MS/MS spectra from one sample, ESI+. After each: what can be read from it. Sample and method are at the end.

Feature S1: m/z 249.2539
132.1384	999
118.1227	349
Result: Fragments with one fitting formula: 132.1384 C7H18NO+, 118.1227 C6H16NO+. No formula scored well. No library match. Retention 32.7 min.

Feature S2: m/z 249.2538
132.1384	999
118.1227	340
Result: Fragments with one fitting formula: 132.1384 C7H18NO+, 118.1227 C6H16NO+. No formula scored well. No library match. Retention 32.8 min.

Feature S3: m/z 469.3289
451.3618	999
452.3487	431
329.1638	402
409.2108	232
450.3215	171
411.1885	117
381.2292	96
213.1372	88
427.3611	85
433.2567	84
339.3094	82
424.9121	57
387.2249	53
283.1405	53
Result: Tentative composition C28H46NaO4+. This ion alone may not settle the call. Retention 32.9 min.

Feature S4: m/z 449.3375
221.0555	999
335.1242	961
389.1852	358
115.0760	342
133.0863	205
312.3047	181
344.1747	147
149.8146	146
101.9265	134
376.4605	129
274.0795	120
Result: Tentative composition C26H45N2O4+. Retention 32.9 min.

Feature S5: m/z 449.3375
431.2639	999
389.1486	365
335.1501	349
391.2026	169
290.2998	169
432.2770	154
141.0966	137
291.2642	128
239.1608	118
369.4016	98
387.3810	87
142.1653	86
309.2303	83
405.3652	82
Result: Tentative composition C26H45N2O4+. A better scan would help confirm this. Much of the strong signal is not assigned to this ion. Retention 32.9 min.

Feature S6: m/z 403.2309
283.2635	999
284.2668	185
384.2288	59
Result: Tentative composition C20H35O8+. A better scan would help confirm this. Confidence 0.71. Retention 32.9 min.

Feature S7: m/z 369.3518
369.3521	999	C27H45+ (precursor)
327.0782	112
161.1326	41	C12H17+
147.1171	40	C11H15+
135.1171	35	C10H15+
243.2106	27	C18H27+
259.2422	25	C19H31+
175.1485	24	C13H19+
149.1323	22	C11H17+
215.1796	21	C16H23+
189.1641	21	C14H21+
324.3259	20
203.1799	20	C15H23+
281.1360	19
Result: Composition C27H45+; not identified further. Class: Steroids and steroid derivatives. Confidence 1.00. Retention 33.0 min.
Possible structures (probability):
- Cholesterol, CC(C)CCCC(C)C1CCC2C3CC=C4CC(O)CCC4(C)C3CCC12C as [M+H-H2O]+ 0.30
- 5-beta-cholestan-3-beta,6-beta-diol, CC(C)CCCC(C)C1CCC2C3CC(O)C4CC(O)CCC4(C)C3CCC12C as [M+H-2H2O]+ 0.09
- CC(C)CCCC(C)C1CCC2C3CCC4CC(O)CC(O)C4(C)C3CCC12C as [M+H-2H2O]+ 0.04
- 5beta-cholestane-3alpha,7alpha-diol, CC(C)CCCC(C)C1CCC2C3C(O)CC4CC(O)CCC4(C)C3CCC12C as [M+H-2H2O]+ 0.03
- none of these 0.54

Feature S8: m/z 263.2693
132.1384	999	C7H18NO+
104.9922	67
Result: Tentative composition C14H35N2O2+. Confidence 0.74. Retention 33.0 min.

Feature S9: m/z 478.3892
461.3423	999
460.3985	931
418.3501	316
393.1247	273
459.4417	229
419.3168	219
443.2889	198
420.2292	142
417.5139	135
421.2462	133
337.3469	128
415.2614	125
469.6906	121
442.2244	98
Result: Tentative composition C29H52NO4+. A better scan would help confirm this. Much of the strong signal is not assigned to this ion. Retention 33.1 min.

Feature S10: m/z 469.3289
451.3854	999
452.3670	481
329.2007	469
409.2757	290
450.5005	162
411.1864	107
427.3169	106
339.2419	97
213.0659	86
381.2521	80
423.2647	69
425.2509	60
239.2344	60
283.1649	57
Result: Tentative composition C28H46NaO4+. This ion alone may not settle the call. Retention 33.1 min.

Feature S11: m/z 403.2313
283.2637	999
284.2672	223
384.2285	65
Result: Tentative composition C20H35O8+. A better scan would help confirm this. Confidence 0.58. Retention 33.1 min.

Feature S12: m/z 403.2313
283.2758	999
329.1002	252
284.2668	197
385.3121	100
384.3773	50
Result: Tentative composition C20H35O8+. A better scan would help confirm this. Much of the strong signal is not assigned to this ion. Retention 33.1 min.

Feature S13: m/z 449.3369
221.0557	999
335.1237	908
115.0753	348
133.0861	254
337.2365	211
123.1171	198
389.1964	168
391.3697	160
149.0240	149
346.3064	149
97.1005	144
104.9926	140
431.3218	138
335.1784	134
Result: Tentative composition C26H45N2O4+. Retention 33.2 min.

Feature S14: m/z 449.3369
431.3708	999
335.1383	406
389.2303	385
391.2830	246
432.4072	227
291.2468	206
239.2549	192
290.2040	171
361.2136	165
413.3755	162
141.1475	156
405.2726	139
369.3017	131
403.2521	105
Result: Tentative composition C26H45N2O4+. A better scan would help confirm this. Much of the strong signal is not assigned to this ion. Retention 33.2 min.

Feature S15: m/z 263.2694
132.1384	999	C7H18NO+
104.9923	66
Result: Tentative composition C14H35N2O2+. Confidence 0.74. Retention 33.2 min.

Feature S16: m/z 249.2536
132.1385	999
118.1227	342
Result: Fragments with one fitting formula: 132.1385 C7H18NO+, 118.1227 C6H16NO+. No formula scored well. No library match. Retention 33.3 min.

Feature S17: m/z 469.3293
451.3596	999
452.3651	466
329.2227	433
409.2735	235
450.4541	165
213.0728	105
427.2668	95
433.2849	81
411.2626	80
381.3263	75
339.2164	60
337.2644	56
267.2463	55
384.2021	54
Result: Tentative composition C28H46NaO4+. This ion alone may not settle the call. Retention 33.3 min.

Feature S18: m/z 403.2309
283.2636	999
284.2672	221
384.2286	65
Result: Tentative composition C20H35O8+. A better scan would help confirm this. Confidence 0.63. Retention 33.3 min.

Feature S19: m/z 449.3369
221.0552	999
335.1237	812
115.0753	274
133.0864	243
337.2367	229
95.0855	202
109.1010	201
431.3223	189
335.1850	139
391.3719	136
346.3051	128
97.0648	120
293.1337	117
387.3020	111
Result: Tentative composition C26H45N2O4+. Retention 33.4 min.

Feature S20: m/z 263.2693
132.1384	999	C7H18NO+
104.9922	72
Result: Tentative composition C14H35N2O2+. Confidence 0.74. Retention 33.4 min.

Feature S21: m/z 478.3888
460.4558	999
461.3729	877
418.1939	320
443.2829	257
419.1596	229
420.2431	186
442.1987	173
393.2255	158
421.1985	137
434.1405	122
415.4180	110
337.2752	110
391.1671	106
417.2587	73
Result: Tentative composition C29H52NO4+. Much of the strong signal is not assigned to this ion. Retention 33.5 min.

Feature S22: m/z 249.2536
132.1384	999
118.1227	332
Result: Fragments with one fitting formula: 132.1384 C7H18NO+, 118.1227 C6H16NO+. No formula scored well. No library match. Retention 33.5 min.

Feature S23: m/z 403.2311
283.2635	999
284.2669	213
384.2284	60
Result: Tentative composition C20H35O8+. A better scan would help confirm this. Confidence 0.89. Retention 33.6 min.

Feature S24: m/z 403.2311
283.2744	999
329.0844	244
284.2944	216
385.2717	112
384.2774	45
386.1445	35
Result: Tentative composition C20H35O8+. A better scan would help confirm this. Much of the strong signal is not assigned to this ion. Retention 33.6 min.

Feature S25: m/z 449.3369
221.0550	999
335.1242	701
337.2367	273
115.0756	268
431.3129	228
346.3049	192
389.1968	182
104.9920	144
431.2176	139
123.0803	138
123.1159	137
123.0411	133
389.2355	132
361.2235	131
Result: Tentative composition C26H45N2O4+. Retention 33.6 min.

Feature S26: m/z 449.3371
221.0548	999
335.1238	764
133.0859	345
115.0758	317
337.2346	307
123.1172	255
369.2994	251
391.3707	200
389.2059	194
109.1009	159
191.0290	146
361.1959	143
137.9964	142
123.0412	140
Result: Tentative composition C26H45N2O4+. Retention 33.8 min.

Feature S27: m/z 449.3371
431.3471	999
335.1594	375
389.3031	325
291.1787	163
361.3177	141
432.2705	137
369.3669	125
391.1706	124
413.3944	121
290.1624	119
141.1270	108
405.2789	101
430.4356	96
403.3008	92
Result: Tentative composition C26H45N2O4+. A better scan would help confirm this. Much of the strong signal is not assigned to this ion. Retention 33.8 min.

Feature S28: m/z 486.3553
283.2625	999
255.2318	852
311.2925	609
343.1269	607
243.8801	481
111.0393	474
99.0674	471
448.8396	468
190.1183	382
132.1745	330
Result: Tentative composition C30H48NO4+. A better scan would help confirm this. Retention 33.8 min.

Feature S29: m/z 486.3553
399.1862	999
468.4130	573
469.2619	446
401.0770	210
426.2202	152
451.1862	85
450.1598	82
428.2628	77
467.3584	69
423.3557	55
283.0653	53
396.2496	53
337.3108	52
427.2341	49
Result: Tentative composition C30H48NO4+. A better scan would help confirm this. Much of the strong signal is not assigned to this ion. Retention 33.8 min.

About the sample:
Mass spectrometer: LTQ Velos ETD
Method: LC-MS/MS lipidomics positive mode
Run type: pooled QC
Data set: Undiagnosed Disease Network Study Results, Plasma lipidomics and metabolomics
